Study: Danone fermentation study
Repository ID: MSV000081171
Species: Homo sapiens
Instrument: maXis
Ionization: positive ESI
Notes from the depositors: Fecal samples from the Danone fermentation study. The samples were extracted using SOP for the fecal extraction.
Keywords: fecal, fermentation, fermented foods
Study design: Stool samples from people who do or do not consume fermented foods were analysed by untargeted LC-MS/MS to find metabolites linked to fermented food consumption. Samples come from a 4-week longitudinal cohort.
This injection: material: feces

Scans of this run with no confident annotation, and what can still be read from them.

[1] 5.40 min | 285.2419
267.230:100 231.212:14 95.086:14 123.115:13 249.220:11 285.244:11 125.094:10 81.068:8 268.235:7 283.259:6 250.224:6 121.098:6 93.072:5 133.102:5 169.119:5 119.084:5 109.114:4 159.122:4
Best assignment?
Likely formula C17H32O3 ([M+H]+, ion C17H33O3+).

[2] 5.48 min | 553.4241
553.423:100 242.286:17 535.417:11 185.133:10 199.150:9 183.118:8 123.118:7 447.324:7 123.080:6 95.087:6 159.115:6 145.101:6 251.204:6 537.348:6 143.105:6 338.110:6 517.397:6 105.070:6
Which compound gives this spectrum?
Fragments with one fitting formula: 145.101 C11H13+, 105.070 C8H9+.

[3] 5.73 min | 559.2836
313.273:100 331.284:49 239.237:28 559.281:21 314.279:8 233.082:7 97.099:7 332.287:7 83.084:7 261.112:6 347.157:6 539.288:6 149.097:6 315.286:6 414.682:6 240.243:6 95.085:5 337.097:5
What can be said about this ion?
Fragments with one fitting formula: 95.085 C7H11+.

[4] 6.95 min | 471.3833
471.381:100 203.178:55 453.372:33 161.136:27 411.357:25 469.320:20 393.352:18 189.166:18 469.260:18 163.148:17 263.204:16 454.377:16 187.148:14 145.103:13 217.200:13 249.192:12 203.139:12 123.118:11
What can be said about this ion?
Composition C31H51O3+; not identified further.

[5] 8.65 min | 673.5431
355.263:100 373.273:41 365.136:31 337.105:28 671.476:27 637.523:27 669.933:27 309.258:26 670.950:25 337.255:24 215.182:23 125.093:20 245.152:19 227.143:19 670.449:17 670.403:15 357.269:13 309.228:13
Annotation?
Composition C42H73O6+; not identified further. This scan alone may not settle the call.

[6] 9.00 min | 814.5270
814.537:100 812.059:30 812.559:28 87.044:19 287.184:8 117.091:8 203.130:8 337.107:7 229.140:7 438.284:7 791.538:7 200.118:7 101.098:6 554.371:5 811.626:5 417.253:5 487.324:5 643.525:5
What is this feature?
Fragments with one fitting formula: 117.091 C6H13O2+, 87.044 C4H7O2+.

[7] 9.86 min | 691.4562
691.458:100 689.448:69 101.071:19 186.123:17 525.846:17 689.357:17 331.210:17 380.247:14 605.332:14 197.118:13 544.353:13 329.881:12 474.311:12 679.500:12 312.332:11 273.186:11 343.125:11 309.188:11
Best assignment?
Fragments with one fitting formula: 101.071 C4H9N2O+.

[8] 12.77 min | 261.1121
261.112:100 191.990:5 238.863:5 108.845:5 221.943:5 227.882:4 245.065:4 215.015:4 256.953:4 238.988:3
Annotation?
Best ion formula, uncertain: C15H17O4+. This scan alone may not settle the call.
